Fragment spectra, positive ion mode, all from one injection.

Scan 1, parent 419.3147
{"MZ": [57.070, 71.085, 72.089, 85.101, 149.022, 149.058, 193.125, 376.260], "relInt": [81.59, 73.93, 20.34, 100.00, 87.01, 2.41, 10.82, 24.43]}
Low-mass fragments fit 85.101 C6H13+, 71.085 C5H11+, 57.070 C4H9+. Retention 743 s.

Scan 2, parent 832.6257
{"MZ": [60.044, 133.083, 149.130, 177.112, 185.042, 257.198, 324.291, 461.277, 469.180, 566.493, 596.585, 619.587, 672.579, 801.564, 815.883, 832.624], "relInt": [7.34, 2.53, 7.00, 7.98, 6.09, 3.61, 5.43, 2.05, 3.96, 1.04, 5.29, 0.97, 2.26, 2.96, 4.86, 100.00], "ion": ["C2H6NO+", "", "", "", "C6H10NaO5+", "", "C20H38NO2+", "", "", "C36H65NNaO2+", "", "", "C39H78NO7+", "", "", "precursor"]}
Probably HexCer 41:3;O3, C47H87NO9, as [M+Na]+. A better scan would help confirm this. Retention 738 s.

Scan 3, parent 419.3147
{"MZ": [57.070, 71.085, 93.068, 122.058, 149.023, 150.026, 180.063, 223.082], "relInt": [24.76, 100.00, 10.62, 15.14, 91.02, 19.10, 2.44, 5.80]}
Low-mass fragments fit 71.085 C5H11+, 57.070 C4H9+. Retention 740 s.

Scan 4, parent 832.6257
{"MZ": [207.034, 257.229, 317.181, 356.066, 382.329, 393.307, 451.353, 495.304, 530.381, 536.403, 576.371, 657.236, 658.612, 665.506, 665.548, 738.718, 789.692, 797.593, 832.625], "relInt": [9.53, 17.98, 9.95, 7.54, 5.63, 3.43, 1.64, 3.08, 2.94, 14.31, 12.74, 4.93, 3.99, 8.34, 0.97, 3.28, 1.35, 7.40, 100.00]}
Ion formula probably C47H87NNaO9+. A better scan would help confirm this. Retention 741 s.

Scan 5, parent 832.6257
{"MZ": [117.089, 429.662, 444.350, 455.314, 493.357, 525.479, 561.476, 577.373, 638.583, 816.786, 832.626], "relInt": [13.54, 2.55, 3.94, 6.08, 4.13, 2.68, 5.16, 15.17, 8.80, 4.11, 100.00], "ion": ["", "", "", "", "", "", "C35H63NO4+•", "C31H54NaO8+", "C41H77NNaO2+", "", "precursor"]}
A weak lead: HexCer 41:3;O3, C47H87NO9, [M+Na]+. A better scan would help confirm this. Retention 742 s.

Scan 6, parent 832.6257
{"MZ": [59.050, 67.054, 84.017, 84.037, 89.095, 91.050, 95.083, 111.029, 126.030, 137.058, 249.115, 327.964, 370.263, 384.201, 404.348, 433.215, 461.285, 494.306, 522.307, 566.483, 636.433, 652.571, 670.587, 832.624], "relInt": [17.97, 31.25, 45.02, 2.48, 2.90, 10.02, 6.83, 55.18, 2.19, 23.44, 33.37, 12.42, 4.38, 16.72, 51.95, 11.18, 15.64, 20.17, 9.65, 14.10, 16.22, 10.35, 2.10, 100.00], "ion": ["C3H7O+", "C5H7+", "", "", "", "", "", "C2H7O5+", "", "C6H10NaO2+", "C17H15NO+•", "", "", "", "C24H47NNaO2+", "", "C25H42NaO6+", "", "", "", "", "", "", "precursor"]}
Probably HexCer 41:3;O3, C47H87NO9, as [M+Na]+. A better scan would help confirm this. Retention 739 s.

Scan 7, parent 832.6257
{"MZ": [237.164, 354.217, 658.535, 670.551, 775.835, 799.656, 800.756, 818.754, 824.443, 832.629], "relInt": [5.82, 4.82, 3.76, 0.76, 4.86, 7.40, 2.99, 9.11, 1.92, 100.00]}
Ion formula probably C47H87NNaO9+. A better scan would help confirm this. Retention 738 s.

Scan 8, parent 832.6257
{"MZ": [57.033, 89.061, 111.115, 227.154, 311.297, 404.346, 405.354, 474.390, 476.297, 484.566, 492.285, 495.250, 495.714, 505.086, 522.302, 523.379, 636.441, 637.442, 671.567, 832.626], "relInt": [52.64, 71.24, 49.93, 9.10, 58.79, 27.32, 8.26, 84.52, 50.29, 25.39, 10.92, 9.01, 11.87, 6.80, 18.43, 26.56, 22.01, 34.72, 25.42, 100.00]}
Ion formula probably C47H87NNaO9+. A better scan would help confirm this. Retention 742 s.

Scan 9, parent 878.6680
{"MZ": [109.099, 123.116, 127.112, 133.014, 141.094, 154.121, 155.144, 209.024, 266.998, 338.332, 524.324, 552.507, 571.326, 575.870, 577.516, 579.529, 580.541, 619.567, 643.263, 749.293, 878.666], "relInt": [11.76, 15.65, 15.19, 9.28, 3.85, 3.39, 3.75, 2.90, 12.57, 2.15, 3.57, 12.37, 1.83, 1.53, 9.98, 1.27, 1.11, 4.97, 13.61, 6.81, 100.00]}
Low-mass fragments fit 155.144 C10H19O+, 123.116 C9H15+. Retention 744 s.

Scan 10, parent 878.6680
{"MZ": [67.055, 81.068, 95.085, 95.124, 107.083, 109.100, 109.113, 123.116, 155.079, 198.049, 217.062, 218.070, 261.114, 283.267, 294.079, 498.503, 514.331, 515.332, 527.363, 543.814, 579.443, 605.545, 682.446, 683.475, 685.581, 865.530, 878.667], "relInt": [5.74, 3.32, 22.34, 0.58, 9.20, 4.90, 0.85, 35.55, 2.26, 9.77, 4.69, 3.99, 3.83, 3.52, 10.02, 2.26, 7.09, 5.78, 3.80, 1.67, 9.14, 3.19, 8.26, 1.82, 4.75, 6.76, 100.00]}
Low-mass fragments fit 123.116 C9H15+, 95.085 C7H11+, 67.055 C5H7+. Retention 744 s.

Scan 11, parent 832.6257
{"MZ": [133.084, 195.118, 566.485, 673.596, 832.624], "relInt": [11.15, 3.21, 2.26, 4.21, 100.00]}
Ion formula probably C47H87NNaO9+. A better scan would help confirm this. Retention 742 s.

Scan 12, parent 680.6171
{"MZ": [71.086, 119.085, 214.134, 245.225, 260.233, 299.279, 320.336, 342.262, 345.167, 354.335, 397.389, 424.378, 427.399, 472.268, 577.372, 605.196, 605.777, 609.598, 635.556, 639.562, 644.593, 645.602, 662.606, 663.615, 663.738, 680.616], "relInt": [11.82, 12.03, 26.64, 3.66, 6.78, 2.59, 10.32, 5.04, 4.55, 43.26, 7.78, 23.75, 16.71, 3.34, 6.40, 3.57, 8.79, 3.36, 2.89, 6.80, 16.09, 4.10, 55.57, 100.00, 11.07, 78.32], "ion": ["C5H11+", "C9H11+", "", "", "", "", "", "", "", "C22H44NO2+", "", "C26H50NO3+", "", "", "", "", "", "", "", "", "", "", "C42H80NO4+ (H2O lost)", "", "", "precursor"]}
A weak lead: Cer 42:2;O4, C42H81NO5, [M+H]+. Retention 736 s.

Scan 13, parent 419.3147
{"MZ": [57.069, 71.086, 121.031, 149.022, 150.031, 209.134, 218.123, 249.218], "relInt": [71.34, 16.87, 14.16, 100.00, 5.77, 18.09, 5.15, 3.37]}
Composition C26H43O4+; not identified further. A better scan would help confirm this. Retention 743 s.

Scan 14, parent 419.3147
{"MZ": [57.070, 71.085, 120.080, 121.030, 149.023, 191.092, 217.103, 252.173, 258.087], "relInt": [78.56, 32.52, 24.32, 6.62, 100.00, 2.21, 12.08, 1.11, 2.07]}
Low-mass fragments fit 120.080 C8H10N+, 71.085 C5H11+, 57.070 C4H9+. Commonly read as 120.080 (phenylalanine immonium), though other structures fit. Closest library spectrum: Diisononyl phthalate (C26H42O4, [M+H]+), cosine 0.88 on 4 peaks; too weak to name it. Retention 740 s.

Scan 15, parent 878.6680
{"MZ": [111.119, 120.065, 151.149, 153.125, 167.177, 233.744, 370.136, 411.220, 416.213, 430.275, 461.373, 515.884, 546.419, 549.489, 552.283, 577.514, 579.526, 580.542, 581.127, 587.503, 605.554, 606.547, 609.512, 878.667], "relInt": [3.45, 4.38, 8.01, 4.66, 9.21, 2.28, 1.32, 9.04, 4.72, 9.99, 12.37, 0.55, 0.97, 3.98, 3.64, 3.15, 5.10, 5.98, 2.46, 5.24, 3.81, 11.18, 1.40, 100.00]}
Low-mass fragments fit 151.149 C11H19+, 120.065 C4H10NO3+. Retention 742 s.

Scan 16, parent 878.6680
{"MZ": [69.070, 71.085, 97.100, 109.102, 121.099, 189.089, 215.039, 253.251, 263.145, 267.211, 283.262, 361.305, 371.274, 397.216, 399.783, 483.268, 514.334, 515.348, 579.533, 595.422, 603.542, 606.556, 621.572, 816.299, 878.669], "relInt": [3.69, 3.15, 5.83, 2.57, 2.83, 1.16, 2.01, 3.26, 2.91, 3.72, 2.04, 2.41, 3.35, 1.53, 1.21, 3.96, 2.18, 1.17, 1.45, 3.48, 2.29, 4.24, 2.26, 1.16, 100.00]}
Low-mass fragments fit 109.102 C8H13+, 71.085 C5H11+, 69.070 C5H9+. Retention 739 s.

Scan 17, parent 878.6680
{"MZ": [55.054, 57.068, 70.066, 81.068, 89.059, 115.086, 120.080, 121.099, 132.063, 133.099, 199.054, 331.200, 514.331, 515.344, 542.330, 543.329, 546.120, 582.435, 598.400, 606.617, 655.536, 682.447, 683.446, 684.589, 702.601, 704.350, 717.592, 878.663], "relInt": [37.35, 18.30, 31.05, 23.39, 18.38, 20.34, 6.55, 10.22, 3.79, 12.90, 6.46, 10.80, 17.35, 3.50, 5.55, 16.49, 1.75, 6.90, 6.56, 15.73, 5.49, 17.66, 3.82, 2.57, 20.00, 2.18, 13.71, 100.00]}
Low-mass fragments fit 120.080 C8H10N+, 115.086 C5H11N2O+, 89.059 C4H9O2+, 70.066 C4H8N+, 55.054 C4H7+. Commonly read as 120.080 (phenylalanine immonium), 89.059 (polyethylene glycol unit), 70.066 (proline immonium), though other structures fit. Retention 741 s.

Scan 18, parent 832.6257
{"MZ": [213.199, 344.353, 489.359, 561.491, 568.556, 594.573, 600.499, 642.601, 733.608, 769.608, 779.336, 796.641, 817.555, 832.624], "relInt": [1.35, 15.23, 7.09, 15.70, 3.93, 2.75, 13.70, 11.39, 2.91, 6.60, 2.94, 3.47, 12.16, 100.00], "ion": ["", "C21H46NO2+", "C30H49O5+", "", "", "", "", "C39H80NO5+", "", "", "", "", "", "precursor"]}
Ion formula probably C47H87NNaO9+. A better scan would help confirm this. Retention 741 s.

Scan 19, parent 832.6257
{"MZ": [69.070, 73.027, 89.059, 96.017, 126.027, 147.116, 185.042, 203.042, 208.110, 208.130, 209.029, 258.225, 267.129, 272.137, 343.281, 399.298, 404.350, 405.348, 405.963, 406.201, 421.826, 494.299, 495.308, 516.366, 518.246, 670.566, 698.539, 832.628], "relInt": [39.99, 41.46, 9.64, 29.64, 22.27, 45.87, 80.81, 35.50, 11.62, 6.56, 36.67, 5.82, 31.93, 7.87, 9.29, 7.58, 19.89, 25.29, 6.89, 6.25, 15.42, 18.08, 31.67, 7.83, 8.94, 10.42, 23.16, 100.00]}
Ion formula probably C47H87NNaO9+. A better scan would help confirm this. Retention 737 s.

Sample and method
Species: Tunicata
Mass spectrometer: 6545 Q-TOF LC/MS
Preparation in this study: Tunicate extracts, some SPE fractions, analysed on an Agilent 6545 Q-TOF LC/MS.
Method: Agilent 6545 Q-TOF LC/MS
Material: tunicate
Title: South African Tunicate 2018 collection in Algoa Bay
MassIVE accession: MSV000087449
